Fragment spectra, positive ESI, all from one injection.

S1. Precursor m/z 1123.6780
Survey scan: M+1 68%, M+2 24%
609.2806 278
863.5045 41
994.5986 87
995.6020 53
1037.6417 51
1065.6351 999 C57H86N8NaO10+ (C3H6O lost)
1066.6379 614
1067.6445 58 C60H87N6O11+ (H5N2Na lost)
1105.6665 251 C60H90N8NaO10+ (H2O lost)
1106.6699 168
Tentative composition C60H92N8NaO11+. Estimated probability 0.59. It comes off at 975 s. Energy setting: 35.
Ranked candidates for C60H92N8O11 [M+Na]+: Aureobasidin A, CCC(C)C1NC(=O)C2CCCN2C(=O)C(Cc2ccccc2)N(C)C(=O)C(Cc2ccccc2)NC(=O)C(C(C)C)N(C)C(=O)C(C(C)CC)OC(=O)C(C(C)(C)O)N(C)C(=O)C(CC(C)C)NC(=O)C(C(C)C)N(C)C1=O: 0.29; something else: 0.71

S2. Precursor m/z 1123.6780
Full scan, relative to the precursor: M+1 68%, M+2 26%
609.2806 272
994.5985 86
995.6022 52
1037.6417 53
1065.6351 999 C57H86N8NaO10+ (C3H6O lost)
1066.6378 610
1067.6439 67
1095.6819 38
1105.6665 246 C60H90N8NaO10+ (H2O lost)
1106.6698 165
Tentative composition C60H92N8NaO11+. Estimated probability 0.59. It comes off at 978 s. Energy setting: 35.
Ranked candidates for C60H92N8O11 [M+Na]+: Aureobasidin A, CCC(C)C1NC(=O)C2CCCN2C(=O)C(Cc2ccccc2)N(C)C(=O)C(Cc2ccccc2)NC(=O)C(C(C)C)N(C)C(=O)C(C(C)CC)OC(=O)C(C(C)(C)O)N(C)C(=O)C(CC(C)C)NC(=O)C(C(C)C)N(C)C1=O: 0.29; something else: 0.71

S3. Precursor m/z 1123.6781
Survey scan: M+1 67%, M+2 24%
609.2806 180
994.5983 93 C54H81N7NaO9+
995.6025 64
1037.6415 57
1065.6351 999 C57H86N8NaO10+ (C3H6O lost)
1066.6377 666
1067.6421 186
1105.6663 251 C60H90N8NaO10+ (H2O lost)
1106.6694 182
1107.6738 55
Tentative composition C60H92N8NaO11+. Estimated probability 0.59. It comes off at 982 s. Energy setting: 35.
Ranked candidates for C60H92N8O11 [M+Na]+: Aureobasidin A, CCC(C)C1NC(=O)C2CCCN2C(=O)C(Cc2ccccc2)N(C)C(=O)C(Cc2ccccc2)NC(=O)C(C(C)C)N(C)C(=O)C(C(C)CC)OC(=O)C(C(C)(C)O)N(C)C(=O)C(CC(C)C)NC(=O)C(C(C)C)N(C)C1=O: 0.29; something else: 0.71

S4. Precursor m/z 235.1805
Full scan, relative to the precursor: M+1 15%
86.0964 999 C5H12N+
235.1805 470 C14H23N2O+ precursor
Ion C14H23N2O+, likely [M+H]+ of C14H22N2O; structure open. A better scan would help confirm this. Estimated probability 0.85. It comes off at 990 s. Energy setting: 35.

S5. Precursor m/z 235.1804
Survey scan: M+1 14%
86.0964 999 C5H12N+
235.1805 580 C14H23N2O+ precursor
Ion C14H23N2O+, likely [M+H]+ of C14H22N2O; structure open. A better scan would help confirm this. Estimated probability 0.85. It comes off at 1001 s. Energy setting: 35.

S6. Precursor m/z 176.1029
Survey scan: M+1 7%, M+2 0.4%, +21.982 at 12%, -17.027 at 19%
113.0710 24
115.0866 43 C5H11N2O+ (CH3NO2 lost)
159.0763 999 C6H11N2O3+ (NH3 lost)
[M+H]+ of C6H13N3O3, probably Citrulline, NC(=O)NCCCC(N)C(=O)O. Class: Carboxylic acids and derivatives. Estimated probability 0.78. It comes off at 1023 s. Energy setting: 35.
Ranked candidates for C6H13N3O3 [M+H]+: Citrulline, NC(=O)NCCCC(N)C(=O)O: 0.78; something else: 0.22

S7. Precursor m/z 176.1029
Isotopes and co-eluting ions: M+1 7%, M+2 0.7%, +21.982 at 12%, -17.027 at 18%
113.0709 24
115.0866 45 C5H11N2O+ (CH3NO2 lost)
159.0763 999 C6H11N2O3+ (NH3 lost)
[M+H]+ of C6H13N3O3, probably Citrulline, NC(=O)NCCCC(N)C(=O)O. Class: Carboxylic acids and derivatives. Estimated probability 0.78. It comes off at 1025 s. Energy setting: 35.
Ranked candidates for C6H13N3O3 [M+H]+: Citrulline, NC(=O)NCCCC(N)C(=O)O: 0.78; something else: 0.22

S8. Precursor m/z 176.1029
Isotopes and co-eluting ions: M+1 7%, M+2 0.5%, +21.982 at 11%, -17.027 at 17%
113.0710 25
115.0866 45 C5H11N2O+ (CH3NO2 lost)
159.0763 999 C6H11N2O3+ (NH3 lost)
[M+H]+ of C6H13N3O3, probably Citrulline, NC(=O)NCCCC(N)C(=O)O. Class: Carboxylic acids and derivatives. Estimated probability 0.78. It comes off at 1028 s. Energy setting: 35.
Ranked candidates for C6H13N3O3 [M+H]+: Citrulline, NC(=O)NCCCC(N)C(=O)O: 0.78; something else: 0.22

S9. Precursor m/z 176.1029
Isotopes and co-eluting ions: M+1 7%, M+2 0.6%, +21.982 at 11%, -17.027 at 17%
113.0710 24
115.0866 44 C5H11N2O+ (CH3NO2 lost)
159.0763 999 C6H11N2O3+ (NH3 lost)
[M+H]+ of C6H13N3O3, probably Citrulline, NC(=O)NCCCC(N)C(=O)O. Class: Carboxylic acids and derivatives. Estimated probability 0.78. It comes off at 1034 s. Energy setting: 35.
Ranked candidates for C6H13N3O3 [M+H]+: Citrulline, NC(=O)NCCCC(N)C(=O)O: 0.78; something else: 0.22

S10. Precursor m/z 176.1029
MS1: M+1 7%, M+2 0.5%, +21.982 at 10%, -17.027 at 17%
113.0709 25
115.0866 45 C5H11N2O+ (CH3NO2 lost)
159.0763 999 C6H11N2O3+ (NH3 lost)
[M+H]+ of C6H13N3O3, probably Citrulline, NC(=O)NCCCC(N)C(=O)O. Class: Carboxylic acids and derivatives. Estimated probability 0.78. It comes off at 1037 s. Energy setting: 35.
Ranked candidates for C6H13N3O3 [M+H]+: Citrulline, NC(=O)NCCCC(N)C(=O)O: 0.78; something else: 0.22

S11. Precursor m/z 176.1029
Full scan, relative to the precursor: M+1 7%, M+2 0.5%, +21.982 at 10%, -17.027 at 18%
113.0710 24
115.0866 45 C5H11N2O+ (CH3NO2 lost)
159.0763 999 C6H11N2O3+ (NH3 lost)
[M+H]+ of C6H13N3O3, probably Citrulline, NC(=O)NCCCC(N)C(=O)O. Class: Carboxylic acids and derivatives. Estimated probability 0.78. It comes off at 1041 s. Energy setting: 35.
Ranked candidates for C6H13N3O3 [M+H]+: Citrulline, NC(=O)NCCCC(N)C(=O)O: 0.78; something else: 0.22

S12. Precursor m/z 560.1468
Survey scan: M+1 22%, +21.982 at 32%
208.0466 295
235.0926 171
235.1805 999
No formula scored well. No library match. It comes off at 1041 s. Energy setting: 35.

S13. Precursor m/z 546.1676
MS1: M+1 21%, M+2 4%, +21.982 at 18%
176.0568 300 C7H6N5O+
194.0674 999 C7H8N5O2+
195.0718 50
235.0926 78 C8H15N2O6+
235.1805 559 C14H23N2O+
356.1204 283 C13H18N5O7+
357.1232 28
528.1575 40 C20H26N5O12+ (H2O lost)
Ion C20H28N5O13+, likely [M+H]+ of C20H27N5O13; structure open. Estimated probability 0.75. It comes off at 1043 s. Energy setting: 35.
Ranked candidates for C20H27N5O13 [M+H]+: COC1C(C(=O)O)OC(OCC2OC(OCc3cnc4nc(N)[nH]c(=O)c4n3)C(O)C(O)C2O)C(O)C1O: 0.42; something else: 0.58

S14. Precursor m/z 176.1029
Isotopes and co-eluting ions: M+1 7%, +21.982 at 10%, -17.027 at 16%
113.0710 25
115.0866 46 C5H11N2O+ (CH3NO2 lost)
159.0763 999 C6H11N2O3+ (NH3 lost)
[M+H]+ of C6H13N3O3, probably Citrulline, NC(=O)NCCCC(N)C(=O)O. Class: Carboxylic acids and derivatives. Estimated probability 0.78. It comes off at 1044 s. Energy setting: 35.
Ranked candidates for C6H13N3O3 [M+H]+: Citrulline, NC(=O)NCCCC(N)C(=O)O: 0.78; something else: 0.22

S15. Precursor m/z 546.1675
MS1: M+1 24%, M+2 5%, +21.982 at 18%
176.0567 300 C7H6N5O+
194.0673 999 C7H8N5O2+
195.0719 46
235.0926 41 C8H15N2O6+
235.1805 375 C14H23N2O+
356.1203 286 C13H18N5O7+
357.1230 26
528.1577 46 C20H26N5O12+ (H2O lost)
Ion C20H28N5O13+, likely [M+H]+ of C20H27N5O13; structure open. Estimated probability 0.76. It comes off at 1046 s. Energy setting: 35.
Ranked candidates for C20H27N5O13 [M+H]+: COC1C(C(=O)O)OC(OCC2OC(OCc3cnc4nc(N)[nH]c(=O)c4n3)C(O)C(O)C2O)C(O)C1O: 0.42; something else: 0.58

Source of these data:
Study organism: Synechocystis sp. PCC 6803
Instrument: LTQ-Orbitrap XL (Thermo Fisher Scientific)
This injection: organism: Synechocystis sp. PCC 6803; strain: PCC 6803
Project: Synechocystis sp. metabolite analysis
Accession: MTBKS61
